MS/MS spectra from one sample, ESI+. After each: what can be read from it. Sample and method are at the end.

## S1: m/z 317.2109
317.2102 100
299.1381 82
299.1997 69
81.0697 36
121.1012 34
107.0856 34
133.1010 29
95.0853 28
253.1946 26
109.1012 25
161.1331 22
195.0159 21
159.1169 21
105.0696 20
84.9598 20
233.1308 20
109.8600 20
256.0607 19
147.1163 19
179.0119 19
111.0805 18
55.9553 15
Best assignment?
C20H29O3+; most likely C20H28O3 as [M+H]+. No structure assigned. Confidence 0.76. RT 3.5 min.
Candidates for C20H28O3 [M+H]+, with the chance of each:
  hydroxyretinoate, CC(C=CC1=C(C)C(O)CCC1(C)C)=CC=CC(C)=CC(=O)O, p=32%
  CC(C=CC=C(C)C1C=C2C(C)(C)CCCC2(C)O1)=CC(=O)O, p=10%
  not listed, p=58%
Peak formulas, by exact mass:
  81.0697: C6H9+
  95.0853: C7H11+
  105.0696: C8H9+
  107.0856: C8H11+
  109.1012: C8H13+
  111.0805: C7H11O+
  121.1012: C9H13+ (C11H16O3 lost)
  133.1010: C10H13+ (C10H16O3 lost)
  147.1163: C11H15+ (C9H14O3 lost)
  159.1169: C12H15+ (C8H14O3 lost)
  161.1331: C12H17+ (C8H12O3 lost)
  253.1946: C19H25+ (CH2O2 + H2O lost)
  299.1997: C20H27O2+ (H2O lost)
  317.2102: C20H29O3+ (precursor)

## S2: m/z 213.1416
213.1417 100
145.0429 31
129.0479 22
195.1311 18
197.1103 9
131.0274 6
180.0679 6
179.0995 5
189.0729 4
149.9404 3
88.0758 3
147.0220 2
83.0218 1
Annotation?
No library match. No formula scored well. Mass differences fit H2O to 195.1311. RT 3.6 min.

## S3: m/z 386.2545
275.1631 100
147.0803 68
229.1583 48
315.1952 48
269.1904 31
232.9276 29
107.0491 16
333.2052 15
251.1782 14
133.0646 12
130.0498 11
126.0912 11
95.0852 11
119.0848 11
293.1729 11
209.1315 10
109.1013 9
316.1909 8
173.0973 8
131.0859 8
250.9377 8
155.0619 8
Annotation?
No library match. Ranked ion formulas (unconfirmed): C20H36NO6+ (score 0.13, explains 68%). Fragments with one fitting formula: 131.0859 C10H11+, 130.0498 C5H8NO3+, 126.0912 C7H12NO+, 109.1013 C8H13+, 107.0491 C7H7O+, 95.0852 C7H11+. RT 3.5 min.

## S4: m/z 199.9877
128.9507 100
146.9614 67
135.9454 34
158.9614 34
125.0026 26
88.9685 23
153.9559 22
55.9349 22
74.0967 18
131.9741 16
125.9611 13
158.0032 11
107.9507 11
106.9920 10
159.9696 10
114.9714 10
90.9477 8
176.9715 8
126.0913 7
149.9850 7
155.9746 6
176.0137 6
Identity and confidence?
Reads as inorganic or metal-containing ion. Confidence 0.80. RT 3.3 min.

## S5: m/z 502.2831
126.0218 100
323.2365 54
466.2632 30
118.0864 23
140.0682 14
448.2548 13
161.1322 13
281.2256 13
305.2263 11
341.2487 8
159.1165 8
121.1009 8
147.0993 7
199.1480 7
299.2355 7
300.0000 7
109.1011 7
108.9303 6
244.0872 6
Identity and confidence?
C25H44NO7S+; most likely C25H43NO7S as [M+H]+. No structure assigned. Likely class: Steroids and steroid derivatives. Confidence 0.94. RT 3.4 min.
Candidates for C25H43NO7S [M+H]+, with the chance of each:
  CC(CC(=O)NCCS(=O)(=O)O)C1CCC2C3C(O)C(O)C4CC(O)CCC4(C)C3CCC12C (in silico), p=12%
  not listed, p=88%
Peak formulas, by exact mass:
  109.1011: C8H13+
  118.0864: C5H12NO2+
  121.1009: C9H13+
  126.0218: C2H8NO3S+
  159.1165: C12H15+
  161.1322: C12H17+
  199.1480: C15H19+
  305.2263: C23H29+ (C2H15NO7S lost)
  323.2365: C23H31O+ (C2H13NO6S lost)
  341.2487: C23H33O2+ (C2H11NO5S lost)
  466.2632: C25H40NO5S+ (2 H2O lost)

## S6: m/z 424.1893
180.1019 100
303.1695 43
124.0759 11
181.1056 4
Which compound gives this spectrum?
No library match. Ranked ion formulas (unconfirmed): C20H30N3O5S+ (score 0.45, explains 86%). Fragments with one fitting formula: 124.0759 C7H10NO+. RT 3.3 min.

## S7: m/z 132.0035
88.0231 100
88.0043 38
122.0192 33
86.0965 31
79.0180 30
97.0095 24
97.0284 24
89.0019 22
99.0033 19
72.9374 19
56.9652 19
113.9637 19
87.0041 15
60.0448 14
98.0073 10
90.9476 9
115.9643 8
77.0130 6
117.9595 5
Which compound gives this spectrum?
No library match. No formula scored well. RT 3.5 min.

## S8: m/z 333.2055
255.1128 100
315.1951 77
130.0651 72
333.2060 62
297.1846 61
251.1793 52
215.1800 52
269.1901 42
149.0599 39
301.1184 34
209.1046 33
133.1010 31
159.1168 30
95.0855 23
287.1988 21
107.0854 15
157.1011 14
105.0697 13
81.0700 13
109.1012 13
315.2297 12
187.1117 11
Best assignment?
Composition C20H29O4+; not identified further. Confidence 1.00. RT 3.5 min.
Peak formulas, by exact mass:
  81.0700: C6H9+
  95.0855: C7H11+
  105.0697: C8H9+
  107.0854: C8H11+
  109.1012: C8H13+
  133.1010: C10H13+
  149.0599: C9H9O2+ (C11H20O2 lost)
  157.1011: C12H13+ (C8H16O4 lost)
  159.1168: C12H15+ (C8H14O4 lost)
  187.1117: C13H15O+ (C7H14O3 lost)
  215.1800: C16H23+ (C4H6O4 lost)
  251.1793: C19H23+ (CH6O4 lost)
  269.1901: C19H25O+ (CH2O2 + H2O lost)
  297.1846: C20H25O2+ (2 H2O lost)
  315.1951: C20H27O3+ (H2O lost)
  333.2060: C20H29O4+ (precursor)

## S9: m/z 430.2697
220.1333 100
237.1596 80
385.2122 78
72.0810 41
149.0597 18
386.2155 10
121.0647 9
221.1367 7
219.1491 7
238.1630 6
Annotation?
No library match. Ranked ion formulas (unconfirmed): C24H36N3O4+ (score 0.78, explains 90%). The first would be C24H35N3O4 as [M+H]+. If C24H36N3O4+: fragment formulas: 385.2122 C22H29N2O4+, 237.1596 C13H21N2O2+, 220.1333 C13H18NO2+, 219.1491 C13H19N2O+, 149.0597 C9H9O2+, 121.0647 C8H9O+, 72.0810 C4H10N+. Mass differences fit C2H7N to 385.2122. RT 3.5 min.

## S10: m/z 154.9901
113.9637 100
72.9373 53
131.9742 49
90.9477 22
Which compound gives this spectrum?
Reads as inorganic or metal-containing ion. Confidence 0.80. RT 3.5 min.

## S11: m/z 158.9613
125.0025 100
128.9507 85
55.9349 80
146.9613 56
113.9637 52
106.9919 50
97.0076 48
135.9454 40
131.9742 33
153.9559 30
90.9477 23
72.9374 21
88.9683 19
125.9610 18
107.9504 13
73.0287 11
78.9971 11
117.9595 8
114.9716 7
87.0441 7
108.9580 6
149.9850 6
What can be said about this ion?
Reads as inorganic or metal-containing ion. Confidence 0.80. RT 3.2 min.

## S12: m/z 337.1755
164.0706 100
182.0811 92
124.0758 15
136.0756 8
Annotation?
C17H25N2O5+; most likely C17H24N2O5 as [M+H]+. No structure assigned. This scan alone may not settle the call. Confidence 0.71. RT 3.4 min.
Peak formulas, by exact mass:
  124.0758: C7H10NO+
  136.0756: C8H10NO+
  164.0706: C9H10NO2+ (C8H15NO3 lost)
  182.0811: C9H12NO3+ (C8H13NO2 lost)

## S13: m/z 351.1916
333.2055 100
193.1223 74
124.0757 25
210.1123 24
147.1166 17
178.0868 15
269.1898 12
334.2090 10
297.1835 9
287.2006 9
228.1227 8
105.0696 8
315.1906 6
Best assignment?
Ion formula probably C18H27N2O5+. Another ion of the same compound would help confirm this. Confidence 0.74. RT 3.3 min.
Peak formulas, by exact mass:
  105.0696: C8H9+
  124.0757: C7H10NO+
  147.1166: C11H15+
  178.0868: C10H12NO2+ (C8H15NO3 lost)
  193.1223: C12H17O2+ (C6H10N2O3 lost)
  210.1123: C11H16NO3+ (C7H11NO2 lost)
  228.1227: C11H18NO4+ (C7H9NO lost)

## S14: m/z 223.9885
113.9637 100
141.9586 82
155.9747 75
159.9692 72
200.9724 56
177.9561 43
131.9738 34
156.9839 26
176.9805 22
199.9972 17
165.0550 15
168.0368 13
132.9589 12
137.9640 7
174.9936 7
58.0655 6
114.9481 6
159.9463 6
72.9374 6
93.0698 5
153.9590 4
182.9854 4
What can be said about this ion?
Reads as inorganic or metal-containing ion. Confidence 0.80. RT 3.2 min.

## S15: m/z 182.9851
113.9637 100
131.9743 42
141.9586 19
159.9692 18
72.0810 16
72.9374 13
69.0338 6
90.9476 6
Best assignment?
Reads as inorganic or metal-containing ion. Confidence 0.80. RT 3.4 min.

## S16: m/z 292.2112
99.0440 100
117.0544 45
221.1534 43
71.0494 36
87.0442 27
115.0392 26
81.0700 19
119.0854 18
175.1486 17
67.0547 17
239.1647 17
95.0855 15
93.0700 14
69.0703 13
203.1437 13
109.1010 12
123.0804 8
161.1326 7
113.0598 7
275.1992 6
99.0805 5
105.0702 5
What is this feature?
A weak lead: FA 14:1;O3, C14H26O5, [M+NH4]+. Confidence 0.71. RT 3.4 min.
Peak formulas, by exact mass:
  67.0547: C5H7+
  69.0703: C5H9+
  71.0494: C4H7O+
  81.0700: C6H9+
  87.0442: C4H7O2+
  93.0700: C7H9+ (C7H21NO5 lost)
  95.0855: C7H11+ (C7H19NO5 lost)
  99.0440: C5H7O2+ (C9H23NO3 lost)
  99.0805: C6H11O+ (C8H19NO4 lost)
  105.0702: C8H9+ (C6H21NO5 lost)
  109.1010: C8H13+ (C6H17NO5 lost)
  113.0598: C6H9O2+ (C8H21NO3 lost)
  115.0392: C5H7O3+ (C9H23NO2 lost)
  117.0544: C5H9O3+ (C9H21NO2 lost)
  119.0854: C9H11+ (C5H19NO5 lost)
  123.0804: C8H11O+ (C6H19NO4 lost)
  161.1326: C12H17+ (C2H13NO5 lost)
  175.1486: C13H19+ (CH11NO5 lost)
  203.1437: C14H19O+ (H11NO4 lost)
  221.1534: C14H21O2+ (H9NO3 lost)
  239.1647: C14H23O3+ (2 H2O + NH3 lost)

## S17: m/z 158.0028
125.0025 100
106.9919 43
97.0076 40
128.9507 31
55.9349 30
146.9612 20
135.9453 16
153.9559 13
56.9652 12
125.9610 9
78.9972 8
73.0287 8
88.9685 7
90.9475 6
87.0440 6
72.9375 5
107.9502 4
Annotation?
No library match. No formula scored well. RT 3.2 min.

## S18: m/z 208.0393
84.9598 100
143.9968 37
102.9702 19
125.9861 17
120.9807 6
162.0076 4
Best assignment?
Likely calcium adduct ion: CaC7H10N3O2+. Confidence 0.80. RT 3.4 min.

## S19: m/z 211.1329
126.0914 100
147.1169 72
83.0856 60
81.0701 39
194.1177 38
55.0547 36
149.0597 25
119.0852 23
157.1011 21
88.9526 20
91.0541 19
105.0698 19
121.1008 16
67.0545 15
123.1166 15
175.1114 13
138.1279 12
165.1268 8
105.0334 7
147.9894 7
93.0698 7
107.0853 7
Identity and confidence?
Composition C12H19O3+; not identified further. Confidence 1.00. RT 3.4 min.
Peak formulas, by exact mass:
  55.0547: C4H7+ (C8H12O3 lost)
  67.0545: C5H7+ (C7H12O3 lost)
  81.0701: C6H9+ (C6H10O3 lost)
  83.0856: C6H11+ (C6H8O3 lost)
  91.0541: C7H7+ (C5H12O3 lost)
  93.0698: C7H9+ (C5H10O3 lost)
  105.0334: C7H5O+ (C5H14O2 lost)
  105.0698: C8H9+ (C4H10O3 lost)
  107.0853: C8H11+ (C4H8O3 lost)
  119.0852: C9H11+ (C3H8O3 lost)
  121.1008: C9H13+ (C3H6O3 lost)
  123.1166: C9H15+ (C3H4O3 lost)
  147.1169: C11H15+ (CH2O2 + H2O lost)
  149.0597: C9H9O2+ (C3H10O lost)
  157.1011: C12H13+ (3 H2O lost)
  165.1268: C11H17O+ (CH2O2 lost)
  175.1114: C12H15O+ (2 H2O lost)

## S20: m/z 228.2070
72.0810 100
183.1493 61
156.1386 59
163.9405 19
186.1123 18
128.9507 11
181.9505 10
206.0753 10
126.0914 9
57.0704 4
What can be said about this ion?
Ion formula probably C12H26N3O+. Confidence 0.58. RT 3.3 min.
Peak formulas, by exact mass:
  57.0704: C4H9+ (C8H17N3O lost)
  72.0810: C4H10N+ (C8H16N2O lost)
  126.0914: C7H12NO+ (C5H14N2 lost)
  156.1386: C9H18NO+ (C3H8N2 lost)
  183.1493: C10H19N2O+ (C2H7N lost)

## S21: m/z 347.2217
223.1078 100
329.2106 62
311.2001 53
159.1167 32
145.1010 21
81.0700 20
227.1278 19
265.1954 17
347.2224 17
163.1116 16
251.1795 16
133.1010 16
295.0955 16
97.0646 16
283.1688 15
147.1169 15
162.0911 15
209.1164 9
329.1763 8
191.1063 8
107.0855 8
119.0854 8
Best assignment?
C21H31O4+; most likely C21H30O4 as [M+H]+. No structure assigned. Confidence 0.83. RT 3.4 min.
Candidates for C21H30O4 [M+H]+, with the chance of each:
  CC12CCC(O)CC1=CCC1C2CCC2(C)C3C4COC12OC3CO4, p=15%
  CC1OC(=O)C23CCC4C(CC=C5CC(O)CCC54C)C2(O)CCC13, p=7%
  CC12CCC(O)CC1=CCC1C2CCC2(C)C1CC1OC12C(=O)CO, p=6%
  CC12OCC34C(O)CC5C(CC=C6CC(O)CCC65C)C3(CCC14)O2, p=3%
  not listed, p=69%
Peak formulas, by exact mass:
  81.0700: C6H9+
  97.0646: C6H9O+
  107.0855: C8H11+
  119.0854: C9H11+
  133.1010: C10H13+
  145.1010: C11H13+
  147.1169: C11H15+
  159.1167: C12H15+ (C9H16O4 lost)
  163.1116: C11H15O+ (C10H16O3 lost)
  191.1063: C12H15O2+ (C9H16O2 lost)
  209.1164: C12H17O3+ (C9H14O lost)
  227.1278: C12H19O4+ (C9H12 lost)
  251.1795: C19H23+ (C2H8O4 lost)
  265.1954: C20H25+ (CH6O4 lost)
  283.1688: C19H23O2+ (C2H8O2 lost)
  311.2001: C21H27O2+ (2 H2O lost)
  329.2106: C21H29O3+ (H2O lost)
  347.2224: C21H31O4+ (precursor)

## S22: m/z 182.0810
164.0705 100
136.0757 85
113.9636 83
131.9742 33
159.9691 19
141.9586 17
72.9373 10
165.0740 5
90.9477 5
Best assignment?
Ion formula probably C9H12NO3+. Confidence 0.68. RT 3.4 min.
Candidates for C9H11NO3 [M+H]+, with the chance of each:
  Tyrosine, NC(Cc1ccc(O)cc1)C(=O)O, p=12%
  not listed, p=88%
Peak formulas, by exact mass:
  136.0757: C8H10NO+ (CH2O2 lost)
  164.0705: C9H10NO2+ (H2O lost)

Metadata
Organism: Mus musculus
Instrument: Q Exactive
Preparation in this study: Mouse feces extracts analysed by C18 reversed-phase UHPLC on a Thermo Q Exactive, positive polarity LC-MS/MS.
This injection: material: feces; medium: low-fat diet; genotype: Fpr1 knockout
Project: SEED - Fpr1
Keywords: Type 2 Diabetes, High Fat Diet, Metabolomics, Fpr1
